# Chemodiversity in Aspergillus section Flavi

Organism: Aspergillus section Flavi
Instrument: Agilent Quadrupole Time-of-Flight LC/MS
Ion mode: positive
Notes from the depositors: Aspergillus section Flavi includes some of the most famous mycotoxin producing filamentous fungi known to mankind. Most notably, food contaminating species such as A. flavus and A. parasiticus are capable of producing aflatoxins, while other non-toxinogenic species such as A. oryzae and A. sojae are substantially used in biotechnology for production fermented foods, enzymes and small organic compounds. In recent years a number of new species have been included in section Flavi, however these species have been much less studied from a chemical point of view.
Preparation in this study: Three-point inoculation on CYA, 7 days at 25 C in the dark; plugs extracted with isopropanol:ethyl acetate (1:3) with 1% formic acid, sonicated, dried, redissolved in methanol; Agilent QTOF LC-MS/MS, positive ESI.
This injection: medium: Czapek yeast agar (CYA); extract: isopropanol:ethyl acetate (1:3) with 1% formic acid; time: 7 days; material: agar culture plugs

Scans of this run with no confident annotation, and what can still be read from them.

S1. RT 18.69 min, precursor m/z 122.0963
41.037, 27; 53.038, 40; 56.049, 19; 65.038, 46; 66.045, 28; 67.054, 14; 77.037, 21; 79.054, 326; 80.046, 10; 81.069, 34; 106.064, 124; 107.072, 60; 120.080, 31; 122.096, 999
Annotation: Ion C8H12N+, likely [M+H]+ of C8H11N; structure open. Class: Pyridines and derivatives. A better scan would help confirm this. Confidence 0.93.
Chance of each structure for C8H11N [M+H]+: 2,4,6-Trimethylpyridine, Cc1cc(C)nc(C)c1: 0.26; 2,3,6-trimethylpyridine, Cc1ccc(C)c(C)n1: 0.06; 2,3,5-Trimethylpyridine, Cc1cnc(C)c(C)c1: 0.04; none of these: 0.64
Peak formulas, by exact mass: 41.037 C3H5+ loss of C5H7N; 53.038 C4H5+ loss of C4H7N; 56.049 C3H6N+ loss of C5H6; 65.038 C5H5+ loss of C3H7N; 67.054 C5H7+ loss of C3H5N; 79.054 C6H7+ loss of C2H5N; 81.069 C6H9+ loss of C2H3N; 107.072 C7H9N+•; 122.096 C8H12N+ precursor

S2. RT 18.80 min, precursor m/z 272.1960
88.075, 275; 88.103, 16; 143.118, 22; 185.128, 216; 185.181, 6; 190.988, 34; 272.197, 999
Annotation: By mass alone: 143.118 C7H15N2O+, 88.075 C4H10NO+. Ranked ion formulas (unconfirmed): C13H26N3O3+ (score 0.49, explains 75%). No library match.

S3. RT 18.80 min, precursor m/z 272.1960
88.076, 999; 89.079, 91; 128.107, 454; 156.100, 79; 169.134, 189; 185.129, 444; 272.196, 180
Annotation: By mass alone: 169.134 C9H17N2O+, 128.107 C7H14NO+, 88.076 C4H10NO+. Formula: undetermined. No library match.

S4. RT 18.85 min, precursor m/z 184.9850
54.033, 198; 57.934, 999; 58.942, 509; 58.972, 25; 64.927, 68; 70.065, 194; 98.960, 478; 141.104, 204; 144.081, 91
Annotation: Reads as inorganic or metal-containing ion. Confidence 0.80.

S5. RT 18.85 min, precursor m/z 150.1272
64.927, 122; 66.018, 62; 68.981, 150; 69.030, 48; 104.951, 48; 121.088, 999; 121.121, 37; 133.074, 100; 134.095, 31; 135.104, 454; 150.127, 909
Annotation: Ion formula C10H16N+; adduct and structure open. A better scan would help confirm this. Confidence 0.98.
Peak formulas, by exact mass: 121.088 C8H11N+•; 135.104 C9H13N+•; 150.127 C10H16N+ precursor

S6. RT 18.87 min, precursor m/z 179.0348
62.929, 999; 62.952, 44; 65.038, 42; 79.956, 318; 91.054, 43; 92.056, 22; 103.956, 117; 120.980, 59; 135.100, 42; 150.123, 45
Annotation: Reads as inorganic or metal-containing ion. Confidence 0.80.

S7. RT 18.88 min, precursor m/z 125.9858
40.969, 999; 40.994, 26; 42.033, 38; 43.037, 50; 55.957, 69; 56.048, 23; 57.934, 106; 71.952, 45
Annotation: Reads as inorganic or metal-containing ion. Confidence 0.80.

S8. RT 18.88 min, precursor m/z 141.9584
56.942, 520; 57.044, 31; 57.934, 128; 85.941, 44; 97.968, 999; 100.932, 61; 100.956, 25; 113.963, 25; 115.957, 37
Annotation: Reads as inorganic or metal-containing ion. Confidence 0.80.

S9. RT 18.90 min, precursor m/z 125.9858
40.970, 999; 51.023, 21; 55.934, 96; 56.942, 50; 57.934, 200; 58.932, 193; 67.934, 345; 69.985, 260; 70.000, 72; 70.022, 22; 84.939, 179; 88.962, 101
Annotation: Reads as inorganic or metal-containing ion. Confidence 0.80.

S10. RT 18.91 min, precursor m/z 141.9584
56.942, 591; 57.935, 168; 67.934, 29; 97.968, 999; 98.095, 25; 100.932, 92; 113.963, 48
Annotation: Reads as inorganic or metal-containing ion. Confidence 0.80.

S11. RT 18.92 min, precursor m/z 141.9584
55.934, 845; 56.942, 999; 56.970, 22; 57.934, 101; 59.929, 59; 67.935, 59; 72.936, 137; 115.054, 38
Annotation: Reads as inorganic or metal-containing ion. Confidence 0.80.

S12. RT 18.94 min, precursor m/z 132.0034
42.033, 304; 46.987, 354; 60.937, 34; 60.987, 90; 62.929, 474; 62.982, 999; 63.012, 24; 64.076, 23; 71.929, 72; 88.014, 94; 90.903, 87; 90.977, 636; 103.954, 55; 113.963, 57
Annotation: Reads as inorganic or metal-containing ion. Confidence 0.80.

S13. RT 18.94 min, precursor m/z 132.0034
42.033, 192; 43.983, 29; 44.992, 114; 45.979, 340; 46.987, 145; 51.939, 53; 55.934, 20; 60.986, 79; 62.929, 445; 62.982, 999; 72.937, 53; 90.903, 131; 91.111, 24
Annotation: Reads as inorganic or metal-containing ion. Confidence 0.80.

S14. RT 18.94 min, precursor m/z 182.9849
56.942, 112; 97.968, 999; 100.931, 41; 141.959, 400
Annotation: Reads as iron adduct ion (FeC5H7N2O2+). Confidence 0.81.

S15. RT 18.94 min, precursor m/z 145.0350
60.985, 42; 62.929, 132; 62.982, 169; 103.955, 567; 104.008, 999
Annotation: Reads as inorganic or metal-containing ion. A better scan would help confirm this. Confidence 0.76.

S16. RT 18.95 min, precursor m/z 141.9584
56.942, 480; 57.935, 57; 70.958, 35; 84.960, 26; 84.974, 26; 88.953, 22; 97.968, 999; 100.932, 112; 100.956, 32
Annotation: Reads as inorganic or metal-containing ion. Confidence 0.80.

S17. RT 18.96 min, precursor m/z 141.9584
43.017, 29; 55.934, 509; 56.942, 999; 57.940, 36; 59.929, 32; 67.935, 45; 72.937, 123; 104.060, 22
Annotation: Reads as inorganic or metal-containing ion. Confidence 0.80.

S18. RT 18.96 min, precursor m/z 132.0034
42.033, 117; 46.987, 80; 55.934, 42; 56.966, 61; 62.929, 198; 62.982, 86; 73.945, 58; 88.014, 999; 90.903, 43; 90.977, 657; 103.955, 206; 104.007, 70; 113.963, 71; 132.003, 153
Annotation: Reads as inorganic or metal-containing ion. A better scan would help confirm this. Confidence 0.78.

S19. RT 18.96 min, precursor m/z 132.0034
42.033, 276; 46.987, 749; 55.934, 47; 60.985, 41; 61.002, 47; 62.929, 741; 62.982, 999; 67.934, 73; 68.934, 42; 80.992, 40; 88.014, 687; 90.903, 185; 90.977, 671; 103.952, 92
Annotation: Reads as inorganic or metal-containing ion. Confidence 0.80.

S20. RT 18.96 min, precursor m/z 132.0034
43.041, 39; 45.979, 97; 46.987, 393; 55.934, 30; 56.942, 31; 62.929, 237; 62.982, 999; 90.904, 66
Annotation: Reads as inorganic or metal-containing ion. Confidence 0.80.

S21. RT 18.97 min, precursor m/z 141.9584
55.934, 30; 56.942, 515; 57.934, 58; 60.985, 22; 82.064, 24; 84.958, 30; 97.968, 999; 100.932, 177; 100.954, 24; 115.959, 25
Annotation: Reads as inorganic or metal-containing ion. Confidence 0.80.

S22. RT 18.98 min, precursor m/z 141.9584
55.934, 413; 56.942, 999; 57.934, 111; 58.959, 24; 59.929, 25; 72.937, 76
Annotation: Reads as inorganic or metal-containing ion. Confidence 0.80.

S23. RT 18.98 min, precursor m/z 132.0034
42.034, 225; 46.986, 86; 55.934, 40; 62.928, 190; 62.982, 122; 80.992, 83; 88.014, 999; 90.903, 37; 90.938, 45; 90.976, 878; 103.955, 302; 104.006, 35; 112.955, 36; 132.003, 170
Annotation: Reads as inorganic or metal-containing ion. A better scan would help confirm this. Confidence 0.78.

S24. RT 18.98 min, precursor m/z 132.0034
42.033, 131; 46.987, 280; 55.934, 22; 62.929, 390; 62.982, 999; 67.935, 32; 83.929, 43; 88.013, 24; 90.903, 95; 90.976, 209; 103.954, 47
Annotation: Reads as inorganic or metal-containing ion. Confidence 0.80.

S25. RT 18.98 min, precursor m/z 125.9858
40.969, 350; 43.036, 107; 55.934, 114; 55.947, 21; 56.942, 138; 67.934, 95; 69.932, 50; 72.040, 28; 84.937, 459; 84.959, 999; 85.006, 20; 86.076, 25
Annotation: Reads as inorganic or metal-containing ion. Confidence 0.80.

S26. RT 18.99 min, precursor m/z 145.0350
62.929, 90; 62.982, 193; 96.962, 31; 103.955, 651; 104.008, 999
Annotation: Reads as inorganic or metal-containing ion. A better scan would help confirm this. Confidence 0.75.

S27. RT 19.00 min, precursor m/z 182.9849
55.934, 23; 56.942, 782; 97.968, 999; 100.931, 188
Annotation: Reads as iron adduct ion (FeC5H7N2O2+). Confidence 0.81.

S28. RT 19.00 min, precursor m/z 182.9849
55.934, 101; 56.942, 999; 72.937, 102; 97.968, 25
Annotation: Reads as inorganic or metal-containing ion. Confidence 0.80.

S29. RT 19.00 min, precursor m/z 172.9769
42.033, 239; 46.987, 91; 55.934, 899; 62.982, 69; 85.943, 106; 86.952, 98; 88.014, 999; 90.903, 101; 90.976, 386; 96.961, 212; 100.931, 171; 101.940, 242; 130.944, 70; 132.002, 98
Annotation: Reads as inorganic or metal-containing ion. Confidence 0.80.
